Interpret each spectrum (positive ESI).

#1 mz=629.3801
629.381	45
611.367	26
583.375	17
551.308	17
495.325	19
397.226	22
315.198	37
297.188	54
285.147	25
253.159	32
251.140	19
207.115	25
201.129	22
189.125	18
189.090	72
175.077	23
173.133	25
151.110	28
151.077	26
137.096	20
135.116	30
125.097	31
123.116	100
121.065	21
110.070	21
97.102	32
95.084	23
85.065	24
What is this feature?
By mass alone: 173.133 C13H17+, 137.096 C9H13O+, 135.116 C10H15+, 123.116 C9H15+, 121.065 C8H9O+, 85.065 C5H9O+. RT 12.2 min.

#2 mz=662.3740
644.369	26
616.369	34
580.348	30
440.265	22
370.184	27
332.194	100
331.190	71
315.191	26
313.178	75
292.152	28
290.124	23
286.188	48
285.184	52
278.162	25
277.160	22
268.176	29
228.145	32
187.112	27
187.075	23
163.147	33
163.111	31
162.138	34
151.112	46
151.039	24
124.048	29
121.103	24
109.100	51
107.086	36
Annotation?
Tentative composition C40H53O8+. The selected precursor is its M+1 isotope peak. RT 12.0 min.

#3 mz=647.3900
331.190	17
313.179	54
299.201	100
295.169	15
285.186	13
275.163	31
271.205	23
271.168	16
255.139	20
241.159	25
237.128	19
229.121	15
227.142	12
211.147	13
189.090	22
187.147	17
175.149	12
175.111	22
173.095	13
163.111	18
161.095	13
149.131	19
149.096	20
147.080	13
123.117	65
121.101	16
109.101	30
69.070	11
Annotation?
By mass alone: 149.096 C10H13O+, 123.117 C9H15+, 109.101 C8H13+, 69.070 C5H9+. RT 12.4 min.

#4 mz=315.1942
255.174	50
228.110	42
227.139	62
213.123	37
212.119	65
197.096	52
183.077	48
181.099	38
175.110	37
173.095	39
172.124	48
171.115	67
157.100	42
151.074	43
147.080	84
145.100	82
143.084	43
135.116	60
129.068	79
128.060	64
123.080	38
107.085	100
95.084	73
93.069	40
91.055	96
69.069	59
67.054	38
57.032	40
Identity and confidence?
Composition C20H27O3+; not identified further. RT 12.6 min.

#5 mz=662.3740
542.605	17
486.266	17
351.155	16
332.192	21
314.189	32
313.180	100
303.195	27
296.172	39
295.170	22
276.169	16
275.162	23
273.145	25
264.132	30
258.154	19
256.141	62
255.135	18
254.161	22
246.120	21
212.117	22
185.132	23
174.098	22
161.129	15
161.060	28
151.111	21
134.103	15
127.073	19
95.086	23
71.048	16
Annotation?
By mass alone: 95.086 C7H11+. RT 11.6 min.

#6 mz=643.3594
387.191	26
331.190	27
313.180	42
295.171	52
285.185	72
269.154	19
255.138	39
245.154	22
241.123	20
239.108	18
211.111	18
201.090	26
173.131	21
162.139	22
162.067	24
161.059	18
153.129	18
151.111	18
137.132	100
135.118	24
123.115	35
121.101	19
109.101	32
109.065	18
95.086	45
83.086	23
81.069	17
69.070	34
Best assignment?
Tentative composition C40H51O7+. This ion alone may not settle the call. RT 12.0 min.
Fragment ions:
  m/z 331.190 C20H27O4+
  m/z 313.180 C20H25O3+
  m/z 295.171 C20H23O2+
  m/z 285.185 C19H25O2+
  m/z 269.154 C18H21O2+
  m/z 255.138 C17H19O2+
  m/z 245.154 C16H21O2+
  m/z 241.123 C16H17O2+
  m/z 211.111 C15H15O+
  m/z 162.067 C10H10O2+•
  m/z 161.059 C10H9O2+
  m/z 151.111 C10H15O+
  m/z 137.132 C10H17+
  m/z 135.118 C10H15+
  m/z 109.101 C8H13+
  m/z 109.065 C7H9O+
  m/z 95.086 C7H11+
  m/z 83.086 C6H11+
  m/z 69.070 C5H9+

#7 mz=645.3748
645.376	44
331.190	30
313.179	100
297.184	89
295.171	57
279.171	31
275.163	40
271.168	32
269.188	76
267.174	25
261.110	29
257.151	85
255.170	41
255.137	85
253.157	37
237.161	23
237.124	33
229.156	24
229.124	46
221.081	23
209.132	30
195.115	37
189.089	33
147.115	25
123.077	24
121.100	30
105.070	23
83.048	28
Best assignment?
By mass alone: 105.070 C8H9+. RT 11.9 min.

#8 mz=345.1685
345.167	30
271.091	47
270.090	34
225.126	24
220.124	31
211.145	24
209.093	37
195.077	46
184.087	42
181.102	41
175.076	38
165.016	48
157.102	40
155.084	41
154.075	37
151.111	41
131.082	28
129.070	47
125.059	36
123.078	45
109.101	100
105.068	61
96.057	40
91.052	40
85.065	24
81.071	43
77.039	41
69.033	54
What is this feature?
Composition C20H25O5+; not identified further. RT 6.7 min.

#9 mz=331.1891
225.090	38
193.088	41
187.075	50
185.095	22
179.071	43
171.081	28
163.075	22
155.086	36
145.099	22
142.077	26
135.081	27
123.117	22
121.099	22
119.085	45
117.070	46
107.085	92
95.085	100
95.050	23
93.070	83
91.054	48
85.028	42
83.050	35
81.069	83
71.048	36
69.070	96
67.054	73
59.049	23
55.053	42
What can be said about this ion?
C20H27O4+; most likely C20H26O4 as [M+H]+. No structure assigned. RT 9.8 min.
Fragment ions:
  m/z 187.075 C12H11O2+
  m/z 185.095 C13H13O+
  m/z 179.071 C10H11O3+
  m/z 171.081 C12H11O+
  m/z 163.075 C10H11O2+
  m/z 155.086 C12H11+
  m/z 142.077 C11H10+•
  m/z 135.081 C9H11O+
  m/z 123.117 C9H15+
  m/z 119.085 C9H11+
  m/z 117.070 C9H9+
  m/z 107.085 C8H11+
  m/z 95.085 C7H11+
  m/z 95.050 C6H7O+
  m/z 93.070 C7H9+
  m/z 91.054 C7H7+
  m/z 85.028 C4H5O2+
  m/z 83.050 C5H7O+
  m/z 81.069 C6H9+
  m/z 71.048 C4H7O+
  m/z 69.070 C5H9+
  m/z 67.054 C5H7+
  m/z 59.049 C3H7O+

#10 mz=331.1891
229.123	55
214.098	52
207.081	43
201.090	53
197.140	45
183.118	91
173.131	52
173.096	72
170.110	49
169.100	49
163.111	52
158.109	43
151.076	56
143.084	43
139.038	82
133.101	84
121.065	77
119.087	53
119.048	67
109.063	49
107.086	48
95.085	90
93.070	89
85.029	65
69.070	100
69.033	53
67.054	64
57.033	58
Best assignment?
C20H27O4+; most likely C20H26O4 as [M+H]+. No structure assigned. RT 12.6 min.
Fragment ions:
  m/z 229.123 C15H17O2+
  m/z 173.096 C12H13O+
  m/z 170.110 C13H14+•
  m/z 169.100 C13H13+
  m/z 158.109 C12H14+•
  m/z 151.076 C9H11O2+
  m/z 139.038 C7H7O3+
  m/z 133.101 C10H13+
  m/z 121.065 C8H9O+
  m/z 119.087 C9H11+
  m/z 107.086 C8H11+
  m/z 95.085 C7H11+
  m/z 93.070 C7H9+
  m/z 85.029 C4H5O2+
  m/z 69.070 C5H9+
  m/z 69.033 C4H5O+
  m/z 67.054 C5H7+
  m/z 57.033 C3H5O+

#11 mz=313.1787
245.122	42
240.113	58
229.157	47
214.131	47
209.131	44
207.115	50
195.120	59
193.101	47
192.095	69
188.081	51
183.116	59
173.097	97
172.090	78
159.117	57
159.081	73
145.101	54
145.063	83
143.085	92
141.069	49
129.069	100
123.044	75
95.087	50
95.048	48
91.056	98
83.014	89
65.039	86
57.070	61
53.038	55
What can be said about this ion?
Composition C20H25O3+; not identified further. RT 11.6 min.

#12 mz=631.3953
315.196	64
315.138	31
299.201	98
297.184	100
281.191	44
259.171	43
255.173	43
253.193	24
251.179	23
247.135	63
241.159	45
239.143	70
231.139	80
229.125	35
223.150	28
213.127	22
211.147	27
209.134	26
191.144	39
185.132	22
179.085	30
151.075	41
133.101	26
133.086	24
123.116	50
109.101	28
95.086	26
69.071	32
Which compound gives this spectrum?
By mass alone: 133.101 C10H13+, 133.086 C6H13O3+, 123.116 C9H15+, 109.101 C8H13+. RT 12.5 min.

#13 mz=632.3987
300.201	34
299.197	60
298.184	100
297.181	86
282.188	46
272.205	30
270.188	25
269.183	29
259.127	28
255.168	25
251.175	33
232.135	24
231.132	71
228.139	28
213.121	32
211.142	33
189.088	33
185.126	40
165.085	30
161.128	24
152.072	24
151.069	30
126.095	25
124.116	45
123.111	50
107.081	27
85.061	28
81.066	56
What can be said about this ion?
By mass alone: 107.081 C3H11N2O2+. RT 12.5 min.

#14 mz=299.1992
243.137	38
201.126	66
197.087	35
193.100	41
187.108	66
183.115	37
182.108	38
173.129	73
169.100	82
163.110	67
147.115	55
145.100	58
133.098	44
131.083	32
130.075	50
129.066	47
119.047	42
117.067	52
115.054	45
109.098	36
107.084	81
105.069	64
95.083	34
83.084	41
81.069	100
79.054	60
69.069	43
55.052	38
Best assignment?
Composition C20H27O2+; not identified further. Some main peaks are unassigned, so the spectrum may be mixed. RT 10.7 min.

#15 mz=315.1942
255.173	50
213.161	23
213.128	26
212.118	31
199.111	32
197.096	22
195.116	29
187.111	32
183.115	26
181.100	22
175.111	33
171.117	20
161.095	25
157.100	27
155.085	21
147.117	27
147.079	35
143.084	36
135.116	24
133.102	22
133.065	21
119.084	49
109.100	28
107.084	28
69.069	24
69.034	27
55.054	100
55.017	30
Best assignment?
Composition C20H27O3+; not identified further. RT 9.7 min.

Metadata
Organism or sample type: Sandwithia guyanensis
MS platform: 6520 Quadrupole Time-of-Flight LC/MS
Preparation in this study: Bark extract fractionated chromatographically; fractions analysed by LC-MS/MS in positive mode on an Agilent 6520 QTOF.
Sample metadata: fraction: F6; material: bark
Project: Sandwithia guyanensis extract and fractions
Tags: Sandwithia, Euphorbiaceae
Repository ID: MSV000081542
